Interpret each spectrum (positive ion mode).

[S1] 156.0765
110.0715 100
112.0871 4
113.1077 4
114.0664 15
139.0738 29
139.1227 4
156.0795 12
No formula scored well. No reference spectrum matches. RT 8.8 min.

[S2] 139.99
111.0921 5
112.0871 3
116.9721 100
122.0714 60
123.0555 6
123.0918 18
No formula scored well. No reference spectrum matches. RT 8.8 min.

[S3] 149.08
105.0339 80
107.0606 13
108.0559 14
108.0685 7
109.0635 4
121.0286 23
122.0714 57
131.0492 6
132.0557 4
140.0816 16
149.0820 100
No formula scored well. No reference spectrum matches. RT 8.8 min.

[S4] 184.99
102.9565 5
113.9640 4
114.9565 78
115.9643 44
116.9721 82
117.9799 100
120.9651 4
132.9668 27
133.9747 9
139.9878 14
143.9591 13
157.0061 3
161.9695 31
Reads as inorganic or metal-containing ion. Estimated probability 0.80. RT 8.9 min.

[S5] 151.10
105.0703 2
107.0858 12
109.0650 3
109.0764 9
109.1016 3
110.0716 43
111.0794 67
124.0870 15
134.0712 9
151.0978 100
By mass alone: 109.0764 C6H9N2+, 107.0858 C8H11+. No formula scored well. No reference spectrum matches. RT 8.9 min.

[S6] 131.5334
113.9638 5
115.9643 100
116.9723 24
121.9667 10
Reads as inorganic or metal-containing ion. Estimated probability 0.80. RT 8.9 min.

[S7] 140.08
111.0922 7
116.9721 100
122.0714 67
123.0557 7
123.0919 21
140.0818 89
No formula scored well. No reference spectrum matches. RT 8.9 min.

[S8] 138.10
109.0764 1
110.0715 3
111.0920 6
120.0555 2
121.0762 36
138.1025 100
No formula scored well. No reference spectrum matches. RT 8.9 min.

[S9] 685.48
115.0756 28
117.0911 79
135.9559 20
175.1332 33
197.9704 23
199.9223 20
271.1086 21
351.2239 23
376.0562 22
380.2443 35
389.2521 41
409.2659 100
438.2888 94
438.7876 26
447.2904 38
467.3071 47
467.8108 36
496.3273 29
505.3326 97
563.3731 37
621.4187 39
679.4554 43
By mass alone: 117.0911 C6H13O2+, 115.0756 C6H11O2+. No formula scored well. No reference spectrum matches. RT 8.9 min.

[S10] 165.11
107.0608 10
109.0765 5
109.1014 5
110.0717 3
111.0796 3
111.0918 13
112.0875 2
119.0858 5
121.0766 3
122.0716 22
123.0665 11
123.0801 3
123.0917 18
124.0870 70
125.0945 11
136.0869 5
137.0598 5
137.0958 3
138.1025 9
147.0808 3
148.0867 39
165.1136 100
By mass alone: 111.0918 C6H11N2+. No formula scored well. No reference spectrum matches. RT 8.9 min.

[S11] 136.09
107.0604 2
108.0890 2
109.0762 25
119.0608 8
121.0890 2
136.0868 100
No formula scored well. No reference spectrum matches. RT 8.9 min.

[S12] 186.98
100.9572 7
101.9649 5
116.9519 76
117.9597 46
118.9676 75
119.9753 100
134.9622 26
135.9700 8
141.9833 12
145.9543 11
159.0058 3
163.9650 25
Reads as inorganic or metal-containing ion. Estimated probability 0.80. RT 8.9 min.

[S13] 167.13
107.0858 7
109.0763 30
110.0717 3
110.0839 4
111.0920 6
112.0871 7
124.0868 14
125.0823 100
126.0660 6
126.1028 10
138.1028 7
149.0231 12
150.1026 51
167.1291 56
By mass alone: 124.0868 C6H10N3+, 111.0920 C6H11N2+, 109.0763 C6H9N2+, 107.0858 C8H11+. No formula scored well. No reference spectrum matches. RT 9.0 min.

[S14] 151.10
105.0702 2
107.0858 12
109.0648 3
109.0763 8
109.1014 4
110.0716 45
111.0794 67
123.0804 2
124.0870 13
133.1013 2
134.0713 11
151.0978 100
By mass alone: 109.1014 C8H13+, 109.0763 C6H9N2+, 107.0858 C8H11+. No formula scored well. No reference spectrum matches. RT 9.0 min.

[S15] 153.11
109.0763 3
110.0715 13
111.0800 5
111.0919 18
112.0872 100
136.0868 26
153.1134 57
No formula scored well. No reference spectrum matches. RT 9.0 min.

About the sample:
Listed for the study as a whole: Homo sapiens, Felis catus
Instrument: qExactive
Method: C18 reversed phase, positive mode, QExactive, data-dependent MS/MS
Extract: 70% methanol swab extract
Data set: Fermentation Festival Samples GNPS
MassIVE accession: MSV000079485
